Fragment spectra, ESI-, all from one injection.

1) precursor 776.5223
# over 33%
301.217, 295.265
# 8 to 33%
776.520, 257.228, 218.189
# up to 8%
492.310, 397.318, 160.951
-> Tentative composition C44H75NO8P-. RT = 11.6 min Collision energy 30.
Fragment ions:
- 257.228 C19H29-
- 295.265 C19H35O2-
- 301.217 C20H29O2-
- 492.310 C24H47NO7P-
- 776.520 precursor

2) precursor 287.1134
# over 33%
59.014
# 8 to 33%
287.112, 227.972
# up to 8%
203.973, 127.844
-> Tentative composition C13H19O7-. Confidence 0.56. The spectrum may be mixed. RT = 11.6 min Collision energy 30.
Fragment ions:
- 59.014 C2H3O2-
- 287.112 precursor

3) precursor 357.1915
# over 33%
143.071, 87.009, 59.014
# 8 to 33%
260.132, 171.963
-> Tentative composition C18H29O7-. Confidence 0.90. The spectrum may be mixed. RT = 11.6 min Collision energy 30.
Fragment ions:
- 59.014 C2H3O2-
- 87.009 C3H3O3-
- 143.071 C7H11O3-

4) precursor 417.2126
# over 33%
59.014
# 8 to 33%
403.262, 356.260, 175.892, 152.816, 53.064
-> The ion is C20H33O9-. This scan alone may not settle the call. Confidence 0.95. The spectrum may be mixed. RT = 11.6 min Collision energy 30.
Fragment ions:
- 59.014 C2H3O2-

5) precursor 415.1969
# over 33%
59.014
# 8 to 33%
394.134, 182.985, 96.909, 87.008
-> Tentative composition C20H31O9-. Confidence 0.72. The spectrum may be mixed. RT = 11.6 min Collision energy 30.
Fragment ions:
- 59.014 C2H3O2-
- 87.008 C3H3O3-

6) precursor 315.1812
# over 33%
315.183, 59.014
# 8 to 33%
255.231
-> The ion is C16H27O6-. This scan alone may not settle the call. Confidence 0.97. The spectrum may be mixed. RT = 11.6 min Collision energy 30.
Fragment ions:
- 59.014 C2H3O2-
- 315.183 precursor

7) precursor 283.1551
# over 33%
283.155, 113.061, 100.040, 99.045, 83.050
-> Tentative composition C15H23O5-. Confidence 0.59. The spectrum may be mixed. RT = 11.6 min Collision energy 30.
Fragment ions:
- 83.050 C5H7O-
- 99.045 C5H7O2-
- 113.061 C6H9O2-
- 283.155 precursor
Chance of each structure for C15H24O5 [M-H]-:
- Dihydroartemisinin, CC1CCC2C(C)C(O)OC3OC4(C)CCC1C32OO4: 20%
- not listed: 80%

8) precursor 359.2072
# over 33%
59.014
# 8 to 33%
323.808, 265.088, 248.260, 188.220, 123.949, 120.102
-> Tentative composition C18H31O7-. Confidence 0.65. The spectrum may be mixed. RT = 11.6 min Collision energy 30.
Fragment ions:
- 59.014 C2H3O2-

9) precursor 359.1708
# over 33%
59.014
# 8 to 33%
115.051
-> The ion is C17H27O8-. This scan alone may not settle the call. Confidence 0.97. RT = 11.6 min Collision energy 30.
Fragment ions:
- 59.014 C2H3O2-

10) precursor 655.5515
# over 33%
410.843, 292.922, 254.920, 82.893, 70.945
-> Likely inorganic or metal-containing ion. Confidence 0.65. RT = 11.6 min Collision energy 30.

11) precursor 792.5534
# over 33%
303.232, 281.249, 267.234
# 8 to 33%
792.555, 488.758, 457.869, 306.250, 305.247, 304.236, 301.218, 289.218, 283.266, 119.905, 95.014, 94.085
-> Ion C45H79NO8P-, likely [M-H]- of C45H80NO8P; structure open. Confidence 0.76. RT = 11.6 min Collision energy 30.
Fragment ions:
- 95.014 C5H3O2-
- 267.234 C17H31O2-
- 281.249 C18H33O2-
- 301.218 C20H29O2-
- 303.232 C20H31O2-
- 792.555 precursor

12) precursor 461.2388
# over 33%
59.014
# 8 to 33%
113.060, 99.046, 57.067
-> Tentative composition C22H37O10-. This scan alone may not settle the call. Confidence 0.88. RT = 11.6 min Collision energy 30.
Fragment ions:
- 59.014 C2H3O2-
- 99.046 C5H7O2-
- 113.060 C6H9O2-

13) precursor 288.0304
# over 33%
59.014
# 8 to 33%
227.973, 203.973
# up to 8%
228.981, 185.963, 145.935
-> Candidate ion formulas, none certain: C11H12Cl2N3O2- 0.12. The spectrum may be mixed. RT = 11.6 min Collision energy 30.

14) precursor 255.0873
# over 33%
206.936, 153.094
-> Tentative composition C12H15O6-. This scan alone may not settle the call. The spectrum may be mixed. RT = 11.6 min Collision energy 30.

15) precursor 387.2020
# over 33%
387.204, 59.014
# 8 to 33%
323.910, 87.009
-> Tentative composition C19H31O8-. Confidence 0.66. The spectrum may be mixed. RT = 11.6 min Collision energy 30.
Fragment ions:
- 59.014 C2H3O2-
- 87.009 C3H3O3-
- 387.204 precursor

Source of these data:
Source: Caenorhabditis elegans
Mass spectrometer: Thermo Orbitrap ID-X Tribrid
Preparation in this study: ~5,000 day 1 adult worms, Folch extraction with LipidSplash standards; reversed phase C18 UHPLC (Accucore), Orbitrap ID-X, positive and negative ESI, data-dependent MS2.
Run details: medium: NGM plates with OP50, 51 mM NaCl; method: negative mode lipidomics, C18; genotype: wild type; material: whole worms (day 1 adults); time: day 1 adult
Title: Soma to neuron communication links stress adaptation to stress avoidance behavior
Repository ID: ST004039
